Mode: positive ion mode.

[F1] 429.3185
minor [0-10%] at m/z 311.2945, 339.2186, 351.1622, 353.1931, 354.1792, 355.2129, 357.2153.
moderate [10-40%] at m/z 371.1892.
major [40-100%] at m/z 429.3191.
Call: Ion formula probably C24H45O6+. A better scan would help confirm this. It comes off at 444 s.

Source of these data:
Species: Mus musculus
Mass spectrometer: impact
Study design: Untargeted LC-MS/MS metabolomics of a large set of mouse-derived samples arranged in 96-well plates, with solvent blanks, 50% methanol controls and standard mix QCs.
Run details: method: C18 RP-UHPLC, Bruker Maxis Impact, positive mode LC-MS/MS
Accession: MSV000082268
